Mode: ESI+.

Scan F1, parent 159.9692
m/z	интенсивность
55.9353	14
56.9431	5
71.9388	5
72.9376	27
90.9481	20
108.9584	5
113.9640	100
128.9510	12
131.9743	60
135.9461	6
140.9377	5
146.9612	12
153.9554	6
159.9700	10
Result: Likely inorganic or metal-containing ion. Retention 0.1 min.

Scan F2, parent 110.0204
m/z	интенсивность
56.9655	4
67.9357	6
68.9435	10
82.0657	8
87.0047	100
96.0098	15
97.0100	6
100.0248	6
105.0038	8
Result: Likely magnesium adduct ion: MgC2H4N3O+. This scan alone may not settle the call. Retention 0.2 min.

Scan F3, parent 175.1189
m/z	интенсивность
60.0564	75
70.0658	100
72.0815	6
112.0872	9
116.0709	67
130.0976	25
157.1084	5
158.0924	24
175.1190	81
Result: [M+H]+ of C6H14N4O2; best candidate, uncertain: Arginine, NC(N)=NCCCC(N)C(=O)O. Retention 0.2 min.
Ranked candidates for C6H14N4O2 [M+H]+: Arginine, NC(N)=NCCCC(N)C(=O)O, p=0.70 | not listed, p=0.30
Peaks: 175.1190 = precursor | 158.0924 = C6H12N3O2+ | 157.1084 = C6H13N4O+ | 130.0976 = C5H12N3O+ | 116.0709 = C5H10NO2+ | 112.0872 = C5H10N3+ | 72.0815 = C4H10N+ | 70.0658 = C4H8N+

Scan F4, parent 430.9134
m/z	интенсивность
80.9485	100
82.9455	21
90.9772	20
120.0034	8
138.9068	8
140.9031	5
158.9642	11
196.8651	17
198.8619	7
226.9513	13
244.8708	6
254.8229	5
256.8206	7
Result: Likely inorganic or metal-containing ion. Retention 0.2 min.

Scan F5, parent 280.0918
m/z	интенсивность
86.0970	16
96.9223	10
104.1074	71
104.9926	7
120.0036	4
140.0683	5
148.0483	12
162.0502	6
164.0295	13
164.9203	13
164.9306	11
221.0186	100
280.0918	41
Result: Likely Glycero-3-phosphocholine, C[N+](C)(C)CCOP(=O)([O-])OCC(O)CO (C8H20NO6P, [M+Na]+). Class: Glycerophospholipids. Retention 0.3 min.
Ranked candidates for C8H20NO6P [M+Na]+: Glycero-3-phosphocholine, C[N+](C)(C)CCOP(=O)([O-])OCC(O)CO, p=0.86 | beta-glycerylphosphocholine, C[N+](C)(C)CCOP(=O)([O-])OC(CO)CO, p=0.03 | not listed, p=0.11
Peaks: 280.0918 = precursor | 221.0186 = C5H11NaO6P+ (piece *CCOP(=O)([O-])OCC(O)CO) | 140.0683 = C5H11NNaO2+ | 104.1074 = C5H14NO+ choline | 86.0970 = C5H12N+

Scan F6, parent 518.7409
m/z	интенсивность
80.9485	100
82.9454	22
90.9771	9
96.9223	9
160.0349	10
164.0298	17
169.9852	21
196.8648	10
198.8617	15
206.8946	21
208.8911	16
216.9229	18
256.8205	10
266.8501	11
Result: Likely inorganic or metal-containing ion. Retention 0.3 min.

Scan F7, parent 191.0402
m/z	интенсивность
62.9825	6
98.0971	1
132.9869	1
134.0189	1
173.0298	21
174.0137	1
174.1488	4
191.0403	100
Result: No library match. No confident formula. Losses from the precursor: H2O to 173.0298. Retention 0.3 min.

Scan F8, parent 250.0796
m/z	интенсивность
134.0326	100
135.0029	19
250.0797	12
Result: Tentatively Deoxycytidine, N=c1ccn(C2CC(O)C(CO)O2)c(O)n1 or a related isomer (C9H13N3O4, [M+Na]+). Retention 0.3 min.
Ranked candidates for C9H13N3O4 [M+Na]+: Deoxycytidine, N=c1ccn(C2CC(O)C(CO)O2)c(O)n1, p=0.49 | not listed, p=0.51
Peaks: 250.0797 = precursor | 134.0326 = C4H5N3NaO+

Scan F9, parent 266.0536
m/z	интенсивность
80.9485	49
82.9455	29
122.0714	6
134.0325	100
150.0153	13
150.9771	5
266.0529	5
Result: Ion C9H13KN3O4+, likely [M+K]+ of C9H13N3O4; structure open. This scan alone may not settle the call. Retention 0.3 min.
Ranked candidates for C9H13N3O4 [M+K]+: Deoxycytidine, N=c1ccn(C2CC(O)C(CO)O2)c(O)n1, p=0.23 | not listed, p=0.77
Peaks: 266.0529 = precursor | 122.0714 = C6H8N3+

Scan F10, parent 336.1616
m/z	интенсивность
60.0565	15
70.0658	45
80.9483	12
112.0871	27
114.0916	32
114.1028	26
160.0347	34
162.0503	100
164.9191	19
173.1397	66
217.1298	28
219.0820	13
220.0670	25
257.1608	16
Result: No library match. No confident formula. By mass alone: 114.1028 C5H12N3+, 114.0916 C6H12NO+, 112.0871 C5H10N3+. Retention 0.3 min.

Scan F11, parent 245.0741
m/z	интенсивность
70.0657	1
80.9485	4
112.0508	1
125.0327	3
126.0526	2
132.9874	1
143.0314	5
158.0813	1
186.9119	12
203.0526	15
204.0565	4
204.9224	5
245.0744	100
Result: Ion C7H14N2NaO6+, likely [M+Na]+ of C7H14N2O6; structure open. Retention 0.3 min.
Ranked candidates for C7H14N2O6 [M+Na]+: Antibiotic SF 1933, NC(=O)NC(C=O)C(O)C(O)C(O)CO, p=0.08 | [(2S,3R,4R,5R)-2,3,4,5,6-pentahydroxyhexylidene]urea, NC(=O)N=CC(O)C(O)C(O)C(O)CO, p=0.04 | not listed, p=0.88
Peaks: 245.0744 = precursor | 203.0526 = C6H12NaO6+ | 158.0813 = C7H12NO3+ | 143.0314 = C4H8NaO4+ | 132.9874 = C2HN2O5+ | 126.0526 = C4H9NNaO2+ | 125.0327 = C3H6N2NaO2+ | 70.0657 = C4H8N+

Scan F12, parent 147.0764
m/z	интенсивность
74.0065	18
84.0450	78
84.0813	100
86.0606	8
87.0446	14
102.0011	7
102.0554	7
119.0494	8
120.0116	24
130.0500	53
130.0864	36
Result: Likely Glutamine, NC(=O)CCC(N)C(=O)O (C5H10N2O3, [M+H]+). Retention 0.3 min.

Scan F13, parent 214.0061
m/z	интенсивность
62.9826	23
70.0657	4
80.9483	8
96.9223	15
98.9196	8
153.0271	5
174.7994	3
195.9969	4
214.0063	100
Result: Likely inorganic or metal-containing ion. Retention 0.3 min.

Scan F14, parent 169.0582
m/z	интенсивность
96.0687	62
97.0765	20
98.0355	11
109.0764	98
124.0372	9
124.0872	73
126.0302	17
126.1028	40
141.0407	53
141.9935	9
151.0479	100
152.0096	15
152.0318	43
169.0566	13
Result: Likely Glutamine, NC(=O)CCC(N)C(=O)O (C5H10N2O3, [M+Na]+). Retention 0.3 min.
Ranked candidates for C5H10N2O3 [M+Na]+: Glutamine, NC(=O)CCC(N)C(=O)O, p=0.78 | not listed, p=0.22
Peaks: 152.0318 = C5H7NNaO3+ | 151.0479 = C5H8N2NaO2+ | 124.0372 = C4H7NNaO2+

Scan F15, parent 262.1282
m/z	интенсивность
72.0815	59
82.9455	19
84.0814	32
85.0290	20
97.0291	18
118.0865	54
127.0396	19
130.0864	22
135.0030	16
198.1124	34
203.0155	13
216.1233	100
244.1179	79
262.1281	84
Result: Tentative composition C11H20NO6+. Retention 0.3 min.
Ranked candidates for C11H21NO7 [M+H-H2O]+: N-(1-Deoxy-1-fructosyl)valine, CC(C)C(NCC1(O)OC(CO)C(O)C1O)C(=O)O, p=0.18 | CC(C)C(NCC(=O)C(O)C(O)C(O)CO)C(=O)O, p=0.06 | not listed, p=0.76
Peaks: 262.1281 = precursor | 244.1179 = C11H18NO5+ | 216.1233 = C10H18NO4+ | 198.1124 = C10H16NO3+ | 130.0864 = C6H12NO2+ | 127.0396 = C6H7O3+ | 118.0865 = C5H12NO2+ | 97.0291 = C5H5O2+ | 85.0290 = C4H5O2+ | 84.0814 = C5H10N+ | 72.0815 = C4H10N+

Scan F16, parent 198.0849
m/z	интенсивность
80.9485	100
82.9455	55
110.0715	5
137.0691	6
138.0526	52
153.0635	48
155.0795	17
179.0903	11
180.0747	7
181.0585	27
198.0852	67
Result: C6H13N3O3, seen as [M+Na]+; assigned to Citrulline, NC(=O)NCCCC(N)C(=O)O. Retention 0.4 min.

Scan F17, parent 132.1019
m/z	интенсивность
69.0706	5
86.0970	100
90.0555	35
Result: Tentatively Leucine, CC(C)CC(N)C(=O)O or a related isomer (C6H13NO2, [M+H]+). Retention 0.4 min.
Ranked candidates for C6H13NO2 [M+H]+: Leucine, CC(C)CC(N)C(=O)O, p=0.56 | Isoleucine, CCC(C)C(N)C(=O)O, p=0.06 | not listed, p=0.38
Peaks: 90.0555 = C3H8NO2+ | 86.0970 = C5H12N+ | 69.0706 = C5H9+

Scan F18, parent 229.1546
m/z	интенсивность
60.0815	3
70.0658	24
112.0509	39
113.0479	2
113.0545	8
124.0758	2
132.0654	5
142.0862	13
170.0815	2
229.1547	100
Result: Tentative composition C11H21N2O3+. Retention 0.4 min.

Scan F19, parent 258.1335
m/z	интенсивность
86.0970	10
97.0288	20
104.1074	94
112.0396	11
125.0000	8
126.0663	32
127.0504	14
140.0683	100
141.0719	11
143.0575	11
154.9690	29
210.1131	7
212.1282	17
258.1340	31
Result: The ion is C12H20NO5+. This scan alone may not settle the call. Retention 0.4 min.

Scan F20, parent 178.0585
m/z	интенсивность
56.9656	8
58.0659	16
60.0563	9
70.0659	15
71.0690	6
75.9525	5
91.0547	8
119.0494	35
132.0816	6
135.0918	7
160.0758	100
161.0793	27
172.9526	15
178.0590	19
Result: Tentative composition C6H9N3NaO2+. Some main peaks are unassigned, so the spectrum may be mixed. Retention 0.4 min.

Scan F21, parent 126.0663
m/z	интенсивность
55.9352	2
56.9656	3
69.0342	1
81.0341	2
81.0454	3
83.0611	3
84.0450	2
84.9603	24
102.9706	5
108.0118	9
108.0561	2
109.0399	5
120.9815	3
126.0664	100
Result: Ion C5H8N3O+, likely [M+H]+ of C5H7N3O; structure open. Retention 0.4 min.

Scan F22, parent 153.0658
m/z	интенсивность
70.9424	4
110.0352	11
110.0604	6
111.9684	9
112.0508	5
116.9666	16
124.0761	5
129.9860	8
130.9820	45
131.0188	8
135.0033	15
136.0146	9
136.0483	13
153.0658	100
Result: Tentative composition C7H9N2O2+. Retention 0.4 min.

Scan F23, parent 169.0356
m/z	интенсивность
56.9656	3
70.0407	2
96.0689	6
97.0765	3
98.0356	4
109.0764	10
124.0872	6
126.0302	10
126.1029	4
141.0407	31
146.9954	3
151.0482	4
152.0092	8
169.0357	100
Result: Likely Uric acid, O=c1[nH]c(=O)c2[nH]c(O)nc2[nH]1 (C5H4N4O3, [M+H]+). Retention 0.4 min.
Ranked candidates for C5H4N4O3 [M+H]+: Uric acid, O=c1[nH]c(=O)c2[nH]c(O)nc2[nH]1, p=0.85 | 2,4-dihydro-1H-pyrazolo[4,3-d]pyrimidine-3,5,7-trione, O=c1[nH]c(=O)c2[nH][nH]c(=O)c2[nH]1, p=0.04 | not listed, p=0.11
Peaks: 169.0357 = precursor | 141.0407 = C4H5N4O2+ | 126.0302 = C4H4N3O2+ | 98.0356 = C3H4N3O+

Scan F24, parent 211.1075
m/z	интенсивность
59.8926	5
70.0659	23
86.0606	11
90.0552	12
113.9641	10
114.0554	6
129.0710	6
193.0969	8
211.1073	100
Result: Ion C10H15N2O3+, likely [M+H]+ of C10H14N2O3; structure open. Retention 0.5 min.
Ranked candidates for C10H14N2O3 [M+H]+: Cyclic-Pro-hyp, O=C1C2CC(O)CN2C(=O)C2CCCN12, p=0.35 | Pelopurin A, O=C1C2CCCN2C(=O)C2(O)CCCN12, p=0.08 | not listed, p=0.57
Peaks: 211.1073 = precursor | 193.0969 = C10H13N2O2+ | 114.0554 = C5H8NO2+ | 90.0552 = C3H8NO2+ | 86.0606 = C4H8NO+ | 70.0659 = C4H8N+

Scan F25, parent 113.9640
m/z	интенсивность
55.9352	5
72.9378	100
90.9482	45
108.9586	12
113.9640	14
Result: Likely iron adduct ion: FeC2H4NO+. Retention 0.5 min.

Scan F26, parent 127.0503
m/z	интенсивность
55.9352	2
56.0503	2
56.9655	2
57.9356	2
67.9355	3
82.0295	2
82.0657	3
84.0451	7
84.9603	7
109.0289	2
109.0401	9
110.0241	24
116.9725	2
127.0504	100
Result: Likely Thymine, Cc1cnc(O)nc1O (C5H6N2O2, [M+H]+). Retention 0.5 min.
Ranked candidates for C5H6N2O2 [M+H]+: Thymine, Cc1cnc(O)nc1O, p=0.81 | 5-methyl-1,2-dihydropyridazine-3,4-dione, Cc1c[nH][nH]c(=O)c1=O, p=0.03 | not listed, p=0.16
Peaks: 127.0504 = precursor | 110.0241 = C5H4NO2+ | 109.0401 = C5H5N2O+ | 84.0451 = C4H6NO+ | 82.0295 = C4H4NO+ | 56.0503 = C3H6N+

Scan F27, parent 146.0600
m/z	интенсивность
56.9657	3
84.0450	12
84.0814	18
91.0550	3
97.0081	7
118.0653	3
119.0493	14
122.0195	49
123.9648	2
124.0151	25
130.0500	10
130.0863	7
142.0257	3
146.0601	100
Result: The ion is C9H8NO+. This scan alone may not settle the call. Retention 0.5 min.

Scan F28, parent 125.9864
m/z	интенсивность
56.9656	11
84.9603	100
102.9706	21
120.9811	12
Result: Likely calcium adduct ion: CaC3H4NO2+. Retention 0.6 min.

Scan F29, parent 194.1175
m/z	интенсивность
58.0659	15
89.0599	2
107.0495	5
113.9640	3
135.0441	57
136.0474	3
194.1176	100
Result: [M]+ of C11H16NO2; best candidate, uncertain: (4-carboxyphenyl)methyl-trimethylazanium, C[N+](C)(C)Cc1ccc(C(=O)O)cc1. Retention 0.6 min.
Ranked candidates for C11H16NO2 [M]+: (4-carboxyphenyl)methyl-trimethylazanium, C[N+](C)(C)Cc1ccc(C(=O)O)cc1, p=0.57 | (3-carboxyphenyl)methyl-trimethylazanium, C[N+](C)(C)Cc1cccc(C(=O)O)c1, p=0.06 | not listed, p=0.37
Peaks: 194.1176 = precursor | 135.0441 = C8H7O2+ | 107.0495 = C7H7O+ | 58.0659 = C3H8N+

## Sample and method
Species: Rattus norvegicus
Acquired on: Q Exactive
Run details: latitude and longitude as deposited: 42.06 N, 87.67 W; sleep: sleep deprivation; method: C18 reverse phase, positive mode, Q Exactive; strain: Sprague Dawley; material: blood plasma; treatment: prebiotic diet (GOS and polydextrose); time: time point 4; extract: methanol-water methanol-water (4:1)
Study: ONR Primary - Stool and Plasma
